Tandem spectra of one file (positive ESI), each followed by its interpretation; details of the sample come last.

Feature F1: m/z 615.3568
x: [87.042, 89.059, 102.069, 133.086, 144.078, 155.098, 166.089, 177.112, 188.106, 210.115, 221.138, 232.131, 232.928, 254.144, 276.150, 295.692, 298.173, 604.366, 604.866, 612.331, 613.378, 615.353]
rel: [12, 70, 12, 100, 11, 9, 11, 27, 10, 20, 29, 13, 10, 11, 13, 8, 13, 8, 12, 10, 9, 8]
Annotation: Best ion formula, uncertain: C28H55O14+. Another ion of the same compound would help confirm this. (p = 0.67). Elutes at 219 s.

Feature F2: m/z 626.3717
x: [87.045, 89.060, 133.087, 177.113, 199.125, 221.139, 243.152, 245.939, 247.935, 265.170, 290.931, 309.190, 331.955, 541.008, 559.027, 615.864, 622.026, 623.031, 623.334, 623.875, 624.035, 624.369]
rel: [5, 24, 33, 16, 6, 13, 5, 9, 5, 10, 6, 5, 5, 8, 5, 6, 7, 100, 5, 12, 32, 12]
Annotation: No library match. No confident formula. By mass alone: 89.060 C4H9O2+. Possible markers: 89.060 (polyethylene glycol unit). Elutes at 219 s.

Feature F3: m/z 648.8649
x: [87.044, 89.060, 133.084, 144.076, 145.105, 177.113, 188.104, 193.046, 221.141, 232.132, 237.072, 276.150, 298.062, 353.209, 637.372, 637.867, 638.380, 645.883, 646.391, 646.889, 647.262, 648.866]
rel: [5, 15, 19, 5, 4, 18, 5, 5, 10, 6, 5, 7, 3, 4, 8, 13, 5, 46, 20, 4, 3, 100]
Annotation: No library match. No confident formula. By mass alone: 144.076 C5H10N3O2+, 89.060 C4H9O2+, 87.044 C4H7O2+. Possible markers: 89.060 (polyethylene glycol unit). Elutes at 220 s.

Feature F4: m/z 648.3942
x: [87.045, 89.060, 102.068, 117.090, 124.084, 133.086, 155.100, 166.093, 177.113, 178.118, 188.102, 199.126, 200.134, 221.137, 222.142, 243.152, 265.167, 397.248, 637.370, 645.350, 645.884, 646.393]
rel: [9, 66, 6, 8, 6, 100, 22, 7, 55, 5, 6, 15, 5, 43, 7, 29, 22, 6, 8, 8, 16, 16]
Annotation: Best ion formula, uncertain: C32H58NO12+. A better scan would help confirm this. (p = 0.80). Elutes at 221 s.

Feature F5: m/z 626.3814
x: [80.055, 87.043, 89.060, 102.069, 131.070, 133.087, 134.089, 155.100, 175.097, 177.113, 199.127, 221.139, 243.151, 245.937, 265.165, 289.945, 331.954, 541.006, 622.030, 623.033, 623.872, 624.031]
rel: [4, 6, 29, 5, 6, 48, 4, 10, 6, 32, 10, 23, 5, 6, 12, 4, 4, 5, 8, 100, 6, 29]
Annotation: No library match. No confident formula. By mass alone: 89.060 C4H9O2+. Possible markers: 89.060 (polyethylene glycol unit). Elutes at 219 s.

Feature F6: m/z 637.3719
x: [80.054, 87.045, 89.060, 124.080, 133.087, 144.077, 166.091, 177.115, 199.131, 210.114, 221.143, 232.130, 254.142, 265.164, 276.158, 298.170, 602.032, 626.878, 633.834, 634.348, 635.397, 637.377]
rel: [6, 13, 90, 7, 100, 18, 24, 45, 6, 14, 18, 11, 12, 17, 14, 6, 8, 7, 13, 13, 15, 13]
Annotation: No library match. No confident formula. By mass alone: 89.060 C4H9O2+, 87.045 C4H7O2+. Possible markers: 89.060 (polyethylene glycol unit). Elutes at 219 s.

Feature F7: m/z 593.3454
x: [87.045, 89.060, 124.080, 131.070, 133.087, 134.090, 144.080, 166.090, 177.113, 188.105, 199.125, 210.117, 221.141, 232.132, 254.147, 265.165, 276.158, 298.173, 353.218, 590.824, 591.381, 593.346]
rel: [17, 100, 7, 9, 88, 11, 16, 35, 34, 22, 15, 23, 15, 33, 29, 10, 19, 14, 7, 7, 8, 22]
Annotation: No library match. No confident formula. By mass alone: 144.080 C10H10N+, 89.060 C4H9O2+. Possible markers: 89.060 (polyethylene glycol unit). Elutes at 216 s.

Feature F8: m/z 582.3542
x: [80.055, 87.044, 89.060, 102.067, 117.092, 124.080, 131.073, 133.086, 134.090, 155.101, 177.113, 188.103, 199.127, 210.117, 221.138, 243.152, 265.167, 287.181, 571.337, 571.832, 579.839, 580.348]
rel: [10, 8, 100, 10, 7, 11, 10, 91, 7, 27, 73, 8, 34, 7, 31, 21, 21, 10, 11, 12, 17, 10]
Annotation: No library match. No confident formula. By mass alone: 89.060 C4H9O2+, 87.044 C4H7O2+. Possible markers: 89.060 (polyethylene glycol unit). Elutes at 215 s.

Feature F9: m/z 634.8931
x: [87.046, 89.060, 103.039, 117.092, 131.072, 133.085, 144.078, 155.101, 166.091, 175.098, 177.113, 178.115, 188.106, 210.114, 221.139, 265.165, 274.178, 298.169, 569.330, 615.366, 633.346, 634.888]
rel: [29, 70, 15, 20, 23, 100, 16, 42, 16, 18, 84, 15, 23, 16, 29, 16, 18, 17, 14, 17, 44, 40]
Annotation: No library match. No confident formula. By mass alone: 103.039 C4H7O3+, 89.060 C4H9O2+. Possible markers: 89.060 (polyethylene glycol unit). Elutes at 220 s.

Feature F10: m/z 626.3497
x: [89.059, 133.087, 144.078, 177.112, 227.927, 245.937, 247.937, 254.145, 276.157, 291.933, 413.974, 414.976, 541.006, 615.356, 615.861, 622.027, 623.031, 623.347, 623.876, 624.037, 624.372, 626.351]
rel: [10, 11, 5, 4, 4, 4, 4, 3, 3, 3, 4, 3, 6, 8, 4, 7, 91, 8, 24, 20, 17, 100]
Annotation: Best ion formula, uncertain: C30H53NNaO11+. Another ion of the same compound would help confirm this. Some main peaks are unassigned, so the spectrum may be mixed. Elutes at 217 s.

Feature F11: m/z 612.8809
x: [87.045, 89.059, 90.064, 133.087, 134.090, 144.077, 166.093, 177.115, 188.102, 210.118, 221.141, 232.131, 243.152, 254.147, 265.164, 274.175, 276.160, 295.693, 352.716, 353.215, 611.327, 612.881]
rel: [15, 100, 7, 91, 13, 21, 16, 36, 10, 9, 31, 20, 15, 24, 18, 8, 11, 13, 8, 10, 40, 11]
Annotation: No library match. No confident formula. By mass alone: 89.059 C4H9O2+, 87.045 C4H7O2+. Possible markers: 89.059 (polyethylene glycol unit). Elutes at 218 s.

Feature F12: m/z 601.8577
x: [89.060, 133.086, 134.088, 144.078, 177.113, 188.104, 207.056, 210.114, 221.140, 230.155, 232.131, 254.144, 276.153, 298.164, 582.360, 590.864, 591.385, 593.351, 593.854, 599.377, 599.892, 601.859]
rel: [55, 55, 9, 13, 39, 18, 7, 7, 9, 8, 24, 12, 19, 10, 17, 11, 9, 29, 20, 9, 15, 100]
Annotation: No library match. No confident formula. By mass alone: 89.060 C4H9O2+. Possible markers: 89.060 (polyethylene glycol unit). Elutes at 216 s.

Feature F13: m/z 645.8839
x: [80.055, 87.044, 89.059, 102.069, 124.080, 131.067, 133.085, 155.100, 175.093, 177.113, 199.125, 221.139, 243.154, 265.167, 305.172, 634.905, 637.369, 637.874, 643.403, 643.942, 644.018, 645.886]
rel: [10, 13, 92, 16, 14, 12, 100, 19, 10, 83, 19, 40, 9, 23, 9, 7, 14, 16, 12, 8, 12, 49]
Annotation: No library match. No confident formula. By mass alone: 89.059 C4H9O2+, 87.044 C4H7O2+. Possible markers: 89.059 (polyethylene glycol unit). Elutes at 220 s.

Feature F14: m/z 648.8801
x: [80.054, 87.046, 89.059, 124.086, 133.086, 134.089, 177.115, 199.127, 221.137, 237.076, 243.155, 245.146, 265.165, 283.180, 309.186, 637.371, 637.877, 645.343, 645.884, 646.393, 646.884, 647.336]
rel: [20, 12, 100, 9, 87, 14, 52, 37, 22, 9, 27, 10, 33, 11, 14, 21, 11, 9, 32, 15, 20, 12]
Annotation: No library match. No confident formula. By mass alone: 89.059 C4H9O2+. Possible markers: 89.059 (polyethylene glycol unit). Elutes at 221 s.

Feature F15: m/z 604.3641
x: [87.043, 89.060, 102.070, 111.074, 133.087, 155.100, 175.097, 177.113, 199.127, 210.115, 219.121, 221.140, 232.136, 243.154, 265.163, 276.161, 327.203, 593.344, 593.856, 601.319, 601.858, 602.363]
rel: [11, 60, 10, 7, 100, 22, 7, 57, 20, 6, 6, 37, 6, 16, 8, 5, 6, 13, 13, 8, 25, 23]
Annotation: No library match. No confident formula. By mass alone: 89.060 C4H9O2+, 87.043 C4H7O2+. Possible markers: 89.060 (polyethylene glycol unit). Elutes at 217 s.

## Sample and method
Source: Homo sapiens
MS platform: maXis impact HD
Material: stool (fecal swab)
Method: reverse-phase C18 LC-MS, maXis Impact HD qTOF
Extract: 90% ethanol-water
Study: American Gut Phase 1 - Metabolomics
